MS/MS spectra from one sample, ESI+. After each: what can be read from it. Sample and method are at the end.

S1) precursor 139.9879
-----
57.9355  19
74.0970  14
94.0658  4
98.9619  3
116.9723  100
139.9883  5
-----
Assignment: Likely inorganic or metal-containing ion. (p = 0.80). Observed at 5.6 min.

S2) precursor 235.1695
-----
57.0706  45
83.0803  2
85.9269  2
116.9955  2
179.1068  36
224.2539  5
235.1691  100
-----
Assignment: Tentatively 3,5-Ditert-butyl-4-hydroxybenzaldehyde, CC(C)(C)c1cc(C=O)cc(C(C)(C)C)c1O (C15H22O2, [M+H]+). (p = 0.55). Observed at 5.6 min.
Ranked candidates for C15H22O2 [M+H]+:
  3,5-Ditert-butyl-4-hydroxybenzaldehyde, CC(C)(C)c1cc(C=O)cc(C(C)(C)C)c1O (0.55)
  3,5-Di-tert-butylsalicylaldehyde, CC(C)(C)c1cc(C=O)c(O)c(C(C)(C)C)c1 (0.11)
  2-methylpropyl 4-tert-butylbenzoate, CC(C)COC(=O)c1ccc(C(C)(C)C)cc1 (0.03)
  none of these (0.31)
Assigned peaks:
  235.1691: C15H23O2+ (precursor)
  179.1068: C11H15O2+
  57.0706: C4H9+

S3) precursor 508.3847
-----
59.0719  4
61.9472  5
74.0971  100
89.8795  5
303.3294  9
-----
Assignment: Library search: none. Formula candidates: C26H54NO8+ 0.40. Low-mass fragments fit 74.0971 C4H12N+. Observed at 5.7 min.

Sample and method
Organisms in the study include: Botrytis cinerea, Bacillus subtilis
MS platform: Q Exactive HF
Study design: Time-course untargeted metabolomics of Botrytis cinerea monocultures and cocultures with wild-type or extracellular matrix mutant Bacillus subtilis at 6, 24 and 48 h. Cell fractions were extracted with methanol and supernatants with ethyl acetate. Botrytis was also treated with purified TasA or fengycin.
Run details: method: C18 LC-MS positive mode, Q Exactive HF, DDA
Data set: Botrytis-Bacillus - Interaction
MassIVE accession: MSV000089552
